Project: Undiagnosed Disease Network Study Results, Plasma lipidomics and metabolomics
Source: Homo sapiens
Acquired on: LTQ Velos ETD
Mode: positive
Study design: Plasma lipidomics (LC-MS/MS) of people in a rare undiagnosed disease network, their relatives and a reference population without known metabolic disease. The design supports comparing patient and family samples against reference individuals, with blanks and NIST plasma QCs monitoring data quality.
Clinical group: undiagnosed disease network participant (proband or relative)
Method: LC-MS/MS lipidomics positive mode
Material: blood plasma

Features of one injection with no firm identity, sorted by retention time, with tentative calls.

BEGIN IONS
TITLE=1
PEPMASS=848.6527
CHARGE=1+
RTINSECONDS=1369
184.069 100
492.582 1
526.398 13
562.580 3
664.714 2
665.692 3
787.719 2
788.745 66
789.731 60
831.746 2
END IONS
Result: Best ion formula, uncertain: C50H91NO7P+. A better scan would help confirm this.

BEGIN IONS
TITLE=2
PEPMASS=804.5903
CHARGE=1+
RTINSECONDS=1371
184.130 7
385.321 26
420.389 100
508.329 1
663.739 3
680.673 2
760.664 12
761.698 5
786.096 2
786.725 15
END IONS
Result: The ion is C47H83NO7P+. Likely class: Glycerophospholipids. A better scan would help confirm this. Estimated probability 0.98.

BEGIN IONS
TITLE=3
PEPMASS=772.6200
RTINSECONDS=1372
184.040 100 C11H6NO2+
504.388 9
508.477 2
631.678 15
711.693 4
712.676 39
713.662 19
737.617 1
754.756 3
755.777 2
END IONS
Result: Probably PC O-36:2, C44H86NO7P, as [M+H]+. A better scan would help confirm this. Estimated probability 0.73.

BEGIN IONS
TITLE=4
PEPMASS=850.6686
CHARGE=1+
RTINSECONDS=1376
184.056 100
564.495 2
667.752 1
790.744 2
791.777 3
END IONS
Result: Best ion formula, uncertain: C50H93NO7P+. A better scan would help confirm this.

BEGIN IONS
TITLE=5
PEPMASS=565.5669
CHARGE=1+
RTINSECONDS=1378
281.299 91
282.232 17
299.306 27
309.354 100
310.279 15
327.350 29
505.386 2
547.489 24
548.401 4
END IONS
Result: The ion is C36H73N2O2+. A better scan would help confirm this.

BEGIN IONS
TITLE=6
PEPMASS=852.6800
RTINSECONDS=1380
125.000 2
184.074 100 C5H15NO4P+
185.077 21
186.078 6
852.682 7 C50H95NO7P+ (precursor)
END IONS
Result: C50H95NO7P+; most likely C50H94NO7P as [M+H]+. No structure assigned. A better scan would help confirm this. Estimated probability 0.77.

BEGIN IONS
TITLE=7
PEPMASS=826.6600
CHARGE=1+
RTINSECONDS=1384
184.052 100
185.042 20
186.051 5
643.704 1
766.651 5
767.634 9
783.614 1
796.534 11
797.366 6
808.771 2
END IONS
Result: Tentatively the lipid PC O-40:4 (C48H90NO7P, [M+H]+). The selected precursor is its M+2 isotope peak. Estimated probability 0.58.

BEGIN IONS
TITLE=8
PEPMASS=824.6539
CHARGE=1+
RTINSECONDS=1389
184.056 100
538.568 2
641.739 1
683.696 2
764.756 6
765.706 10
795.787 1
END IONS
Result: Best ion formula, uncertain: C48H91NO7P+. A better scan would help confirm this.

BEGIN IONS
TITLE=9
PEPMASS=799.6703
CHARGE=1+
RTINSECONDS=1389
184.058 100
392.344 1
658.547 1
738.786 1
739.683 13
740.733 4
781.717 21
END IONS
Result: Best ion formula, uncertain: C46H92N2O6P+. A better scan would help confirm this. Some main peaks are unassigned, so the spectrum may be mixed.

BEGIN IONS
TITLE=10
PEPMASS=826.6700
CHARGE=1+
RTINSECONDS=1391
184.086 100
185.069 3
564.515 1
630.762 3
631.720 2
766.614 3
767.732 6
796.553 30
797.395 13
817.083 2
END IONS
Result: Best ion formula, uncertain: C48H93NO7P+. A better scan would help confirm this. Estimated probability 0.79.

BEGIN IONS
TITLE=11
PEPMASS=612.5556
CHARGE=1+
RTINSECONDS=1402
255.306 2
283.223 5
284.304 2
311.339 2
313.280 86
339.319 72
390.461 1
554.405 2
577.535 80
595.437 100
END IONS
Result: Best ion formula, uncertain: C37H74NO5+. Some main peaks are unassigned, so the spectrum may be mixed.

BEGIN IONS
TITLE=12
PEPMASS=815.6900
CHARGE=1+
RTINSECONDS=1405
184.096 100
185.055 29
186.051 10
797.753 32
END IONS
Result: Best ion formula, uncertain: C47H94N2O6P+. The selected precursor is its M+2 isotope peak.

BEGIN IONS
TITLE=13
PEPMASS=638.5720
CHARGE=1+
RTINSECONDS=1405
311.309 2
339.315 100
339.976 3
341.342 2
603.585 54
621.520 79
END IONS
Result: The ion is C39H76NO5+. A better scan would help confirm this. Some main peaks are unassigned, so the spectrum may be mixed.

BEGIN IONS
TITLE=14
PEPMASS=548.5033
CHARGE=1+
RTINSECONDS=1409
95.085 5 C7H11+
97.065 6 C6H9O+
107.049 100 C7H7O+
149.060 62 C9H9O2+
163.112 10 C11H15O+
167.069 8
266.170 5
426.319 7
426.825 7
530.534 9
END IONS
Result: Likely Irganox 1076, CCCCCCCCCCCCCCCCCCOC(=O)CCc1cc(C(C)(C)C)c(O)c(C(C)(C)C)c1 or a close isomer (C35H62O3, [M+NH4]+). Likely class: Fatty Acyls. Estimated probability 0.78.
Ranked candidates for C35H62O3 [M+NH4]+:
- Irganox 1076, CCCCCCCCCCCCCCCCCCOC(=O)CCc1cc(C(C)(C)C)c(O)c(C(C)(C)C)c1, p=0.39
- docosyl 3-(3-tert-butyl-4-hydroxyphenyl)propanoate, CCCCCCCCCCCCCCCCCCCCCCOC(=O)CCc1ccc(O)c(C(C)(C)C)c1, p=0.13
- hexacosyl 3-(4-hydroxyphenyl)propanoate, CCCCCCCCCCCCCCCCCCCCCCCCCCOC(=O)CCc1ccc(O)cc1, p=0.07
- CCCCCCCCCCCCCCC(CCC)OC(=O)CCc1cc(C(C)(C)C)c(O)c(C(C)(C)C)c1, p=0.04
- CCCCCCCCCCCC(CCCCCC)OC(=O)CCc1cc(C(C)(C)C)c(O)c(C(C)(C)C)c1, p=0.04
- not listed, p=0.33

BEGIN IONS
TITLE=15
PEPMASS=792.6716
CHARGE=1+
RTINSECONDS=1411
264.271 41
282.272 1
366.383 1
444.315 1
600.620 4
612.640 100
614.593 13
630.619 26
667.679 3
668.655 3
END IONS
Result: Best ion formula, uncertain: C48H90NO7+.
